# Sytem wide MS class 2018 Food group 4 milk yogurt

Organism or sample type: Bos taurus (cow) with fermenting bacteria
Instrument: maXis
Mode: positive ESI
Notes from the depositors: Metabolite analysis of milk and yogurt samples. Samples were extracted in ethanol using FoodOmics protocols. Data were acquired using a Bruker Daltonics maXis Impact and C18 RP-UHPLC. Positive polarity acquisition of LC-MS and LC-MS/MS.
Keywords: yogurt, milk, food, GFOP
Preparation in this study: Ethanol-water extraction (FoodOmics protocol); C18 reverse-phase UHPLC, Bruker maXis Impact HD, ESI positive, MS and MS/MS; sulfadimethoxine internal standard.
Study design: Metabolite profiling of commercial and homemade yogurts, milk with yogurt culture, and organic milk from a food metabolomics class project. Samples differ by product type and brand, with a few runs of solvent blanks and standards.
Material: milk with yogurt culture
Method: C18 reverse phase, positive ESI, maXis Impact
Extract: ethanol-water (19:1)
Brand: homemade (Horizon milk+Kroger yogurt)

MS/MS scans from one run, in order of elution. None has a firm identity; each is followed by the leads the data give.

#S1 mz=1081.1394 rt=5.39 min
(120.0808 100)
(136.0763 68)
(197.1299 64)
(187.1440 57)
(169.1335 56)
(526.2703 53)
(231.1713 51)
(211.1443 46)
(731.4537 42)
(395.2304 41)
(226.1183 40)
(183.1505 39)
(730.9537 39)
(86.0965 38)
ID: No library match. No confident formula. Small ions: 136.0763 C8H10NO+, 120.0808 C8H10N+, 86.0965 C5H12N+. Possible markers: 136.0763 (tyrosine immonium), 120.0808 (phenylalanine immonium), 86.0965 (leucine or isoleucine immonium).

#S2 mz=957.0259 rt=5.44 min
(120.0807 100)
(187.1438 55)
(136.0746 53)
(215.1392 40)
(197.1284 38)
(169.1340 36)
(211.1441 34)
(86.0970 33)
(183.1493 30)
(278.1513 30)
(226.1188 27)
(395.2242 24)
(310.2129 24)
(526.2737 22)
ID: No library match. No confident formula. Small ions: 169.1340 C9H17N2O+, 120.0807 C8H10N+, 86.0970 C5H12N+. Possible markers: 120.0807 (phenylalanine immonium), 86.0970 (leucine or isoleucine immonium).

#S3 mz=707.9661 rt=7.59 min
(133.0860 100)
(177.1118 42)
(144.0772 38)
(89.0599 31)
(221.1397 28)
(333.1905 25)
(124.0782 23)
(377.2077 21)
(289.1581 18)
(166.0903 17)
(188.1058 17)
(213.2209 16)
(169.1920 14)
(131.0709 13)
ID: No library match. No confident formula. Small ions: 133.0860 C6H13O3+, 131.0709 C6H11O3+, 89.0599 C4H9O2+. Possible markers: 133.0860 (polyethylene glycol unit), 89.0599 (polyethylene glycol unit).

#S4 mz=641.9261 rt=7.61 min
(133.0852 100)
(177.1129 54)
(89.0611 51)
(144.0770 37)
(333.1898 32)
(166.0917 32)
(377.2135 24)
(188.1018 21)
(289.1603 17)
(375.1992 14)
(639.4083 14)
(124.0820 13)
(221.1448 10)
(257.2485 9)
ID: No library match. No confident formula. Small ions: 144.0770 C5H10N3O2+.

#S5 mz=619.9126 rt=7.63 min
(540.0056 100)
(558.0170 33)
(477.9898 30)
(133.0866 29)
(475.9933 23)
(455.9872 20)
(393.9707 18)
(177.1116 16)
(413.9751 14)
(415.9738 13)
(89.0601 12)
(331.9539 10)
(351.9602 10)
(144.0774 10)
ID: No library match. No confident formula. Small ions: 133.0866 C6H13O3+, 89.0601 C4H9O2+. Possible markers: 133.0866 (polyethylene glycol unit).

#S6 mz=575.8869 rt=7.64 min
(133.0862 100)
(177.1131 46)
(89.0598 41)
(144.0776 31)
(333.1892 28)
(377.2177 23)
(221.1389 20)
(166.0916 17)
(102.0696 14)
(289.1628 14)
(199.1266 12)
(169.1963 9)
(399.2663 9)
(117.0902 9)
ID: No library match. No confident formula. Small ions: 133.0862 C6H13O3+, 89.0598 C4H9O2+. Possible markers: 133.0862 (polyethylene glycol unit), 89.0598 (polyethylene glycol unit).

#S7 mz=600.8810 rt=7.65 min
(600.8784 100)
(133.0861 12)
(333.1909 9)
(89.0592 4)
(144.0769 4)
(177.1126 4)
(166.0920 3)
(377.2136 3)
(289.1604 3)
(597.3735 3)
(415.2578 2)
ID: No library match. No confident formula. Small ions: 144.0769 C5H10N3O2+, 133.0861 C6H13O3+, 89.0592 C4H9O2+. Possible markers: 133.0861 (polyethylene glycol unit), 89.0592 (polyethylene glycol unit).

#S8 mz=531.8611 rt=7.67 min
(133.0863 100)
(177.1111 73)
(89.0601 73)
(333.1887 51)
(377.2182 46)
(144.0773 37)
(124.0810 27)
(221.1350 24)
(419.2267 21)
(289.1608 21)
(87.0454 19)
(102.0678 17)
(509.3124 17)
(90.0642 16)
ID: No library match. No confident formula. Small ions: 133.0863 C6H13O3+, 89.0601 C4H9O2+. Possible markers: 133.0863 (polyethylene glycol unit), 89.0601 (polyethylene glycol unit).

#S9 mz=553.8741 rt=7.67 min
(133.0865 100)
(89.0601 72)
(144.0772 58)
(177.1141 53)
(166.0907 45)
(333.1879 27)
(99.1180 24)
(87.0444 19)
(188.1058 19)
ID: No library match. No confident formula. Small ions: 133.0865 C6H13O3+, 89.0601 C4H9O2+, 87.0444 C4H7O2+. Possible markers: 133.0865 (polyethylene glycol unit), 89.0601 (polyethylene glycol unit).

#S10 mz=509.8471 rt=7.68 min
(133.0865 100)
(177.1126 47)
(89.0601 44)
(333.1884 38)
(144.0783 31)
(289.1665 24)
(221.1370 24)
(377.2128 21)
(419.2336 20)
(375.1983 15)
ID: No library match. No confident formula. Small ions: 133.0865 C6H13O3+, 89.0601 C4H9O2+. Possible markers: 133.0865 (polyethylene glycol unit), 89.0601 (polyethylene glycol unit).

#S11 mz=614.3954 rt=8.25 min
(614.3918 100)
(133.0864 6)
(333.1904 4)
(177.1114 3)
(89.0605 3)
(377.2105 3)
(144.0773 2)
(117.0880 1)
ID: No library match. No confident formula. Small ions: 133.0864 C6H13O3+, 89.0605 C4H9O2+. Possible markers: 133.0864 (polyethylene glycol unit), 89.0605 (polyethylene glycol unit).

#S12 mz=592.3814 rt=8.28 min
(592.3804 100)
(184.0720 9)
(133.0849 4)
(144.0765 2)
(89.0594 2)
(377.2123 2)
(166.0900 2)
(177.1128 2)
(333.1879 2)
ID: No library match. No confident formula. Small ions: 144.0765 C5H10N3O2+, 89.0594 C4H9O2+. Possible markers: 89.0594 (polyethylene glycol unit).
